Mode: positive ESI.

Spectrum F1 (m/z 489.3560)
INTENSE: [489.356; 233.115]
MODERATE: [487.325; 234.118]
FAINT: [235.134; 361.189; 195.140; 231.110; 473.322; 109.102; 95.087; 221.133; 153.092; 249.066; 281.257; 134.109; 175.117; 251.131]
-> Tentative composition C30H49O5+. A better scan would help confirm this. Retention time: 8.7 min.

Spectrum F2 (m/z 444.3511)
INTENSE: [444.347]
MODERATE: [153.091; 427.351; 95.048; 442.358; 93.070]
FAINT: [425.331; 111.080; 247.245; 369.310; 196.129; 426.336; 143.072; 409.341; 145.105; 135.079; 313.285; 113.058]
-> Low-mass fragments fit 93.070 C7H9+. Retention time: 8.1 min.

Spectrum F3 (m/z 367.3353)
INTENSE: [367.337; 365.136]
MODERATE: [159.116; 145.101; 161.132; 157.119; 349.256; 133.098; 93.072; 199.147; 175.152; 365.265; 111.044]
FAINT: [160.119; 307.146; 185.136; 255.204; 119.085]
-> Composition C27H43+; not identified further. A better scan would help confirm this. Retention time: 8.3 min.

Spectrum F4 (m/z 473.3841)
INTENSE: [455.372 [C27H51O5+]; 313.274 [C19H37O3+]; 217.144 [C11H21O4+]; 456.376]
MODERATE: [471.366; 239.236 [C16H31O+]; 314.278; 125.095 [C8H13O+]]
FAINT: [97.102 [C7H13+]; 218.147; 457.384; 331.283 [C19H39O4+]; 109.100; 123.116; 199.134; 95.084; 257.250; 332.285]
-> Tentative composition C27H53O6+. Retention time: 8.1 min.

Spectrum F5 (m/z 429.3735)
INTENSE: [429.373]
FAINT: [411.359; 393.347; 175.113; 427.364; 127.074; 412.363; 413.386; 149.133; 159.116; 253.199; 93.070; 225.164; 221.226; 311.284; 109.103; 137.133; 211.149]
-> Composition C29H49O2+; not identified further. Retention time: 9.1 min.

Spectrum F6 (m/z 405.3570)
INTENSE: [405.357 [C23H49O5+ (precursor)]; 195.124 [C8H19O5+]; 133.086]
MODERATE: [196.125; 283.261; 89.058; 177.110]
FAINT: [164.993; 169.198; 284.262; 165.020; 125.069; 299.304; 386.298; 168.078; 151.102; 185.131; 221.056]
-> Likely formula C23H48O5 ([M+H]+, ion C23H49O5+). Estimated probability 0.84. Retention time: 8.0 min.
Candidates for C23H48O5 [M+H]+, with the chance of each: 2-[2-[2-(2-pentadecoxyethoxy)ethoxy]ethoxy]ethanol, CCCCCCCCCCCCCCCOCCOCCOCCOCCO: 0.30; 1-[2-[2-[2-(2-heptoxyethoxy)ethoxy]ethoxy]ethoxy]octane, CCCCCCCCOCCOCCOCCOCCOCCCCCCC: 0.07; 1-[2-[2-[2-(2-pentoxyethoxy)ethoxy]ethoxy]ethoxy]decane, CCCCCCCCCCOCCOCCOCCOCCOCCCCC: 0.07; 2-[2-[2-(4-tridecoxybutoxy)ethoxy]ethoxy]ethanol, CCCCCCCCCCCCCOCCCCOCCOCCOCCO: 0.05; 2-[2-[2-(2-pentadecan-8-yloxyethoxy)ethoxy]ethoxy]ethanol, CCCCCCCC(CCCCCCC)OCCOCCOCCOCCO: 0.05; not listed: 0.46

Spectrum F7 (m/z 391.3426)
INTENSE: [391.343 [C22H47O5+ (precursor)]; 195.122 [C8H19O5+]; 389.251]
MODERATE: [89.060; 133.087; 151.097 [C6H15O4+]]
FAINT: [196.129; 325.278; 177.116; 134.090; 249.184; 134.075; 141.166; 235.147; 375.304; 136.073; 142.084; 371.290]
-> Tentative composition C22H47O5+. Estimated probability 0.58. Retention time: 7.6 min.
Candidates for C22H46O5 [M+H]+, with the chance of each: 2-[2-[2-(2-tetradecoxyethoxy)ethoxy]ethoxy]ethanol, CCCCCCCCCCCCCCOCCOCCOCCOCCO: 0.38; not listed: 0.62

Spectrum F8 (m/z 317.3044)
INTENSE: [107.070 [C4H11O3+]]
MODERATE: [89.060; 317.307 [C19H41O3+ (precursor)]]
FAINT: [108.073; 99.116 [C7H15+]; 127.146; 149.057; 98.103; 90.063; 101.065; 315.170; 281.189; 299.187; 107.124; 112.122]
-> Tentative composition C19H41O3+. A better scan would help confirm this. Estimated probability 0.79. Retention time: 8.0 min.

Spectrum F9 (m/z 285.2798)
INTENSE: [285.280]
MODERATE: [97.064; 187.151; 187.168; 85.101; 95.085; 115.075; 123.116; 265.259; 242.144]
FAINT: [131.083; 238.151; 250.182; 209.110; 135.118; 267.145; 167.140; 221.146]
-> Likely formula C18H36O2 ([M+H]+, ion C18H37O2+). Retention time: 8.5 min.

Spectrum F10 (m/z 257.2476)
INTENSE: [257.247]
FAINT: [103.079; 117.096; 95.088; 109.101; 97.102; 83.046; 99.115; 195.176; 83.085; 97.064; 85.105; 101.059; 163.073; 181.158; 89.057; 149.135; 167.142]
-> Composition C16H33O2+; not identified further. Retention time: 7.9 min.

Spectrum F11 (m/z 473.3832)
INTENSE: [455.374 [C27H51O5+]; 313.273 [C19H37O3+]; 217.144 [C11H21O4+]; 456.376]
MODERATE: [471.366; 314.276; 239.237 [C16H31O+]]
FAINT: [125.094; 331.287; 109.103; 457.380; 95.086 [C7H11+]; 96.089; 218.148; 257.246; 175.137; 97.100; 332.294]
-> Tentative composition C27H53O6+. Retention time: 8.2 min.

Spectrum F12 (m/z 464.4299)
INTENSE: [447.404 [C26H55O5+]]
MODERATE: [448.407; 195.122 [C8H19O5+]; 133.086]
FAINT: [177.114; 449.414; 464.432 [C26H58NO5+ (precursor)]; 89.059; 107.070; 196.125]
-> Tentatively 2-[2-[2-(2-octadecoxyethoxy)ethoxy]ethoxy]ethanol, CCCCCCCCCCCCCCCCCCOCCOCCOCCOCCO or a related isomer (C26H54O5, [M+NH4]+). Likely class: Organooxygen compounds. Estimated probability 0.56. Retention time: 8.9 min.
Candidates for C26H54O5 [M+NH4]+, with the chance of each: 2-[2-[2-(2-octadecoxyethoxy)ethoxy]ethoxy]ethanol, CCCCCCCCCCCCCCCCCCOCCOCCOCCOCCO: 0.56; not listed: 0.44

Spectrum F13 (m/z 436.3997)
INTENSE: [419.371 [C24H51O5+]]
MODERATE: [420.371; 133.086; 195.122 [C8H19O5+]; 135.083; 421.355]
FAINT: [421.387; 99.043 [C5H7O2+]; 417.332; 117.089; 375.342; 399.314; 151.096 [C6H15O4+]; 121.104; 391.344 [C22H47O5+]; 97.097; 136.113; 211.092]
-> Likely formula C24H50O5 ([M+NH4]+, ion C24H54NO5+). Estimated probability 0.75. Retention time: 8.3 min.
Candidates for C24H50O5 [M+NH4]+, with the chance of each: 2-[2-[2-(2-hexadecoxyethoxy)ethoxy]ethoxy]ethanol, CCCCCCCCCCCCCCCCOCCOCCOCCOCCO: 0.38; 1-[2-[2-[2-(2-octoxyethoxy)ethoxy]ethoxy]ethoxy]octane, CCCCCCCCOCCOCCOCCOCCOCCCCCCCC: 0.04; not listed: 0.58

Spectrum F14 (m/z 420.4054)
INTENSE: [403.378 [C24H51O4+]; 151.096 [C6H15O4+]]
MODERATE: [404.381; 89.060]
FAINT: [405.386; 133.084; 111.116; 341.339; 152.104]
-> Tentatively 2-[2-(2-octadecoxyethoxy)ethoxy]ethanol, CCCCCCCCCCCCCCCCCCOCCOCCOCCO or a related isomer (C24H50O4, [M+NH4]+). Estimated probability 0.51. Retention time: 8.9 min.
Candidates for C24H50O4 [M+NH4]+, with the chance of each: 2-[2-(2-octadecoxyethoxy)ethoxy]ethanol, CCCCCCCCCCCCCCCCCCOCCOCCOCCO: 0.51; CC(C)CCCCCCCCCCCCCCCOCCOCCOCCO (in silico): 0.03; not listed: 0.46

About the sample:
Study organism: Homo sapiens
Mass spectrometer: maXis
Preparation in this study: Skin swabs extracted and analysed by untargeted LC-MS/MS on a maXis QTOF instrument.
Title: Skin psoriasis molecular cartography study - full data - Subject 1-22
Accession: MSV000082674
